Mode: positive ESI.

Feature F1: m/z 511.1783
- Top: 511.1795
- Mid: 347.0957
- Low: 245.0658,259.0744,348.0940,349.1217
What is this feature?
C22H32NaO12+; most likely C22H32O12 as [M+Na]+. No structure assigned. (p = 0.83). RT = 229 s.
Assigned peaks: 511.1795 C22H32NaO12+ (precursor); 347.0957 C12H20NaO10+; 245.0658 C10H13O7+
Structure candidates for C22H32O12 [M+Na]+, most likely first: Eugenol gentiobioside, C=CCc1ccc(OC2OC(COC3OC(CO)C(O)C(O)C3O)C(O)C(O)C2O)c(OC)c1, p=0.11; CC=Cc1ccc(OC2OC(COC3OC(CO)C(O)C(O)C3O)C(O)C(O)C2O)c(OC)c1 (in silico), p=0.06; CC(C)c1cccc(OC2OC(COC3OC(CO)C(O)C(O)C3O)C(O)C(O)C2O)c(=O)c1, p=0.04; CC(C)c1cccc(=O)c(OC2OC(COC3OC(CO)C(O)C(O)C3O)C(O)C(O)C2O)c1, p=0.03; other, p=0.76

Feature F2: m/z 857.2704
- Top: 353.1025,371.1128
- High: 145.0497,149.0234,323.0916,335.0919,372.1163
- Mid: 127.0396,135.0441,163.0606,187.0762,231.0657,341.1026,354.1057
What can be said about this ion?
[M+H]+ of C38H48O22; a weak lead is O=C(c1ccc2c(c1)OCO2)C1COC(c2ccc3c(c2)OCO3)C1COC1OC(CO)C(OC2OC(CO)C(OC3OC(CO)C(O)C(O)C3O)C(O)C2O)C(O)C1O or something close to it. (p = 0.52). RT = 242 s.
Assigned peaks: 371.1128 C20H19O7+; 353.1025 C20H17O6+; 341.1026 C19H17O6+; 335.0919 C20H15O5+; 323.0916 C19H15O5+; 231.0657 C13H11O4+; 187.0762 C12H11O2+; 163.0606 C6H11O5+; 149.0234 C8H5O3+; 145.0497 C6H9O4+; 135.0441 C8H7O2+; 127.0396 C6H7O3+

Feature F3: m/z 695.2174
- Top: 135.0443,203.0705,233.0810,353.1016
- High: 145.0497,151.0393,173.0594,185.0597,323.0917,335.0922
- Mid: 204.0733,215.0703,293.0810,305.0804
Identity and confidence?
[M+H]+ of C32H38O17; a weak lead is OCC1OC(OC2C(O)C(CO)OC(Oc3cc4c(cc3C3OCC5C(c6ccc7c(c6)OCO7)OCC35)OCO4)C2O)C(O)C(O)C1O or something close to it. Likely class: Lignan glycosides. (p = 0.52). RT = 249 s.
Assigned peaks: 353.1016 C20H17O6+; 335.0922 C20H15O5+; 323.0917 C19H15O5+; 305.0804 C19H13O4+; 293.0810 C18H13O4+; 233.0810 C13H13O4+; 215.0703 C13H11O3+; 203.0705 C12H11O3+; 185.0597 C12H9O2+; 173.0594 C11H9O2+; 151.0393 C8H7O3+; 145.0497 C6H9O4+; 135.0443 C8H7O2+
Structure candidates for C32H38O17 [M+H]+, most likely first: Neocuscutoside C, OCC1OC(OCC2OC(Oc3cc4c(cc3C3OCC5C(c6ccc7c(c6)OCO7)OCC35)OCO4)C(O)C(O)C2O)C(O)C(O)C1O, p=0.20; Sesaminol glucosyl-(1->2)-glucoside, OCC1OC(OC2C(Oc3cc4c(cc3C3OCC5C(c6ccc7c(c6)OCO7)OCC35)OCO4)OC(CO)C(O)C2O)C(O)C(O)C1O, p=0.16; OCC1OC(OC2C(CO)OC(Oc3cc4c(cc3C3OCC5C(c6ccc7c(c6)OCO7)OCC35)OCO4)C(O)C2O)C(O)C(O)C1O, p=0.07; OCC1OC(OC2C(O)C(CO)OC(Oc3cc4c(cc3C3OCC5C(c6ccc7c(c6)OCO7)OCC35)OCO4)C2O)C(O)C(O)C1O, p=0.04; other, p=0.53

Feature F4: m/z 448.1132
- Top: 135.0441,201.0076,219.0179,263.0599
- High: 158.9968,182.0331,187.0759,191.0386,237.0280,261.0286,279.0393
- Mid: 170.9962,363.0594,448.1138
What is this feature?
Reads as calcium adduct ion (CaC16H26NO11+). (p = 0.52). RT = 250 s

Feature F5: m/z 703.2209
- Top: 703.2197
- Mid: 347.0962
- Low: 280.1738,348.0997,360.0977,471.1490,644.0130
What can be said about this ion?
C32H40NaO16+; most likely C32H40O16 as [M+Na]+. No structure assigned. (p = 0.77). RT = 259 s.
Assigned peaks: 703.2197 C32H40NaO16+ (precursor); 360.0977 C20H17NaO5+•; 347.0962 C12H20NaO10+
Structure candidates for C32H40O16 [M+Na]+, most likely first: COc1cc(C2OCC3C(c4ccc5c(c4)OCO5)OCC23)ccc1OC1OC(COC2OC(CO)C(O)C(O)C2O)C(O)C(O)C1O (in silico), p=0.14; COc1cc(C2OCC3C(c4ccc5c(c4)OCO5)OCC23)ccc1OC1OC(CO)C(O)C(O)C1OC1OC(CO)C(O)C(O)C1O (in silico), p=0.03; other, p=0.83

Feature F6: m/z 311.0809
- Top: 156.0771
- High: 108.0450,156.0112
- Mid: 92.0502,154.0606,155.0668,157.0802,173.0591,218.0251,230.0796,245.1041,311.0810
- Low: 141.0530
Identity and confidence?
Likely Sulfadimethoxine, COc1cc(NS(=O)(=O)c2ccc(N)cc2)nc(OC)n1 (C12H14N4O4S, [M+H]+). Likely class: Benzene and substituted derivatives. (p = 0.79). RT = 262 s.
Assigned peaks: 311.0810 C12H15N4O4S+ (precursor); 245.1041 C12H13N4O2+; 156.0771 C6H10N3O2+ (piece *Nc1cc(OC)nc(OC)n1); 156.0112 C6H6NO2S+ (piece *S(=O)(=O)c1ccc(N)cc1); 154.0606 C6H8N3O2+ (piece *Nc1cc(OC)nc(OC)n1); 108.0450 C6H6NO+; 92.0502 C6H6N+ (piece *c1ccc(N)cc1)
Structure candidates for C12H14N4O4S [M+H]+, most likely first: Sulfadimethoxine, COc1cc(NS(=O)(=O)c2ccc(N)cc2)nc(OC)n1, p=0.79; sulphamoprine, COc1cc(OC)nc(NS(=O)(=O)c2ccc(N)cc2)n1, p=0.09; Sulfadoxine, COc1ncnc(NS(=O)(=O)c2ccc(N)cc2)c1OC, p=0.05; other, p=0.07

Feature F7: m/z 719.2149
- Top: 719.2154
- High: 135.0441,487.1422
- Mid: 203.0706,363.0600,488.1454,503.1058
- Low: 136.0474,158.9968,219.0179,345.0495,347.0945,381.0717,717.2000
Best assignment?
[M+Na]+ of C32H40O17; a weak lead is Sesamolinol 4'-O-b-glucosyl (1->6)-O-b-glucoside, COc1cc(OC2OCC3C(c4ccc5c(c4)OCO5)OCC23)ccc1OC1OC(COC2OC(CO)C(O)C(O)C2O)C(O)C(O)C1O or something close to it. (p = 0.51). RT = 270 s.
Assigned peaks: 719.2154 C32H40NaO17+ (precursor); 503.1058 C20H23O15+; 487.1422 C19H28NaO13+; 347.0945 C12H20NaO10+; 203.0706 C12H11O3+; 135.0441 C8H7O2+
Structure candidates for C32H40O17 [M+Na]+, most likely first: Sesamolinol 4'-O-b-glucosyl (1->6)-O-b-glucoside, COc1cc(OC2OCC3C(c4ccc5c(c4)OCO5)OCC23)ccc1OC1OC(COC2OC(CO)C(O)C(O)C2O)C(O)C(O)C1O, p=0.33; other, p=0.67

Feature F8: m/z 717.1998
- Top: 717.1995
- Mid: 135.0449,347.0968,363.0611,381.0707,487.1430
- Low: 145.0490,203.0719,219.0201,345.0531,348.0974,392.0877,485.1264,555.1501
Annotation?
[M+Na]+ of C32H38O17; a weak lead is Sesaminol glucosyl-(1->2)-glucoside, OCC1OC(OC2C(Oc3cc4c(cc3C3OCC5C(c6ccc7c(c6)OCO7)OCC35)OCO4)OC(CO)C(O)C2O)C(O)C(O)C1O or something close to it. Likely class: Lignan glycosides. (p = 0.52). RT = 274 s.
Assigned peaks: 717.1995 C32H38NaO17+ (precursor); 555.1501 C26H28NaO12+; 487.1430 C19H28NaO13+; 485.1264 C19H26NaO13+; 392.0877 C20H17NaO7+•; 135.0449 C8H7O2+
Structure candidates for C32H38O17 [M+Na]+, most likely first: Sesaminol glucosyl-(1->2)-glucoside, OCC1OC(OC2C(Oc3cc4c(cc3C3OCC5C(c6ccc7c(c6)OCO7)OCC35)OCO4)OC(CO)C(O)C2O)C(O)C(O)C1O, p=0.20; Neocuscutoside C, OCC1OC(OCC2OC(Oc3cc4c(cc3C3OCC5C(c6ccc7c(c6)OCO7)OCC35)OCO4)C(O)C(O)C2O)C(O)C(O)C1O, p=0.05; OCC1OC(OC2C(CO)OC(Oc3cc4c(cc3C3OCC5C(c6ccc7c(c6)OCO7)OCC35)OCO4)C(O)C2O)C(O)C(O)C1O, p=0.04; OCC1OC(OC2C(O)C(CO)OC(Oc3cc4c(cc3C3OCC5C(c6ccc7c(c6)OCO7)OCC35)OCO4)C2O)C(O)C(O)C1O, p=0.04; other, p=0.67

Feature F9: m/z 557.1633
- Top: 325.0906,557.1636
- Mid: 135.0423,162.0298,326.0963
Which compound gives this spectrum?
[M+Na]+ of C26H30O12; a weak lead is COc1cc(OC2OCC3C(c4ccc5c(c4)OCO5)OCC23)ccc1OC1OC(CO)C(O)C(O)C1O or something close to it. (p = 0.70). RT = 290 s.
Assigned peaks: 557.1636 C26H30NaO12+ (precursor); 325.0906 C13H18NaO8+; 162.0298 C7H7NaO3+•; 135.0423 C6H8NaO2+
Structure candidates for C26H30O12 [M+Na]+, most likely first: COc1cc(OC2OCC3C(c4ccc5c(c4)OCO5)OCC23)ccc1OC1OC(CO)C(O)C(O)C1O, p=0.70; other, p=0.30

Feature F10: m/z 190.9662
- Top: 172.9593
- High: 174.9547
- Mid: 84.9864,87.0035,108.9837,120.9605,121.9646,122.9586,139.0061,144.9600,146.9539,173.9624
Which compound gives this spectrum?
C7H5Cl2O2+; most likely C7H4Cl2O2 as [M+H]+. No structure assigned. RT = 296 s

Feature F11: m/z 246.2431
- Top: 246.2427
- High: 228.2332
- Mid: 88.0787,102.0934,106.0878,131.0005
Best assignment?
Composition C14H32NO2+; not identified further. A better scan would help confirm this. RT = 304 s

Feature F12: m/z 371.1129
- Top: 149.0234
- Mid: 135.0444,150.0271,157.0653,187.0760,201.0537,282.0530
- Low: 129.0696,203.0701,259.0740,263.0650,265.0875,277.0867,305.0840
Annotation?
[M+H]+ of C20H18O7; a weak lead is OC1OCC2C(c3ccc4c(c3)OCO4)OC(c3ccc4c(c3)OCO4)C12 or something close to it. Likely class: Furanoid lignans. (p = 0.50). RT = 326 s.
Assigned peaks: 277.0867 C18H13O3+; 203.0701 C12H11O3+; 187.0760 C12H11O2+; 157.0653 C11H9O+; 149.0234 C8H5O3+; 135.0444 C8H7O2+; 129.0696 C10H9+
Structure candidates for C20H18O7 [M+H]+, most likely first: Sesaminone, O=C(c1ccc2c(c1)OCO2)C1COC(c2ccc3c(c2)OCO3)C1CO, p=0.15; 4-Hydroxysesamin, OC1OC(c2ccc3c(c2)OCO3)C2COC(c3ccc4c(c3)OCO4)C12, p=0.09; paulownin, OC12COC(c3ccc4c(c3)OCO4)C1COC2c1ccc2c(c1)OCO2, p=0.07; OC1OCC2C(c3ccc4c(c3)OCO4)OC(c3ccc4c(c3)OCO4)C12, p=0.03; OC1(c2ccc3c(c2)OCO3)OCC2C(c3ccc4c(c3)OCO4)OCC21 (in silico), p=0.03; other, p=0.63

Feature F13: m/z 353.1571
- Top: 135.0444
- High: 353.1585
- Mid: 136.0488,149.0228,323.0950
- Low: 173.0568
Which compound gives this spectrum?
Not annotated. RT = 340 s

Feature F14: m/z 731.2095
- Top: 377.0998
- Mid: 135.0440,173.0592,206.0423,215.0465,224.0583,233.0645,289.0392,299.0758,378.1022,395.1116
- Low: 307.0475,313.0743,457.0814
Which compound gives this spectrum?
Ion formula probably C40H36NaO12+. (p = 0.88). RT = 380 s.
Assigned peaks: 395.1116 C20H20NaO7+; 377.0998 C20H18NaO6+; 313.0743 C8H18NaO11+; 233.0645 C7H14NaO7+; 215.0465 C14H8NaO+; 135.0440 C8H7O2+

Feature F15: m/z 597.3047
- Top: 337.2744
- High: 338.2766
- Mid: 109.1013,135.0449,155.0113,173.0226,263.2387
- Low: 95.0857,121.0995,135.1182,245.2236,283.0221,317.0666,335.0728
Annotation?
Tentatively the lipid LPI 18:2 (C27H49O12P, [M+H]+). (p = 0.66). RT = 396 s.
Assigned peaks: 337.2744 C21H37O3+; 283.0221 C8H12O9P+; 263.2387 C18H31O+; 155.0113 C3H8O5P+; 135.0449 C8H7O2+; 109.1013 C8H13+

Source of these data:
Source given for the study: food metagenome
Mass spectrometer: maXis
Material: sesame seed
Method: dilution 1x
Title: GFOP - subsets - Qemistree
Keywords: food, global foodomics
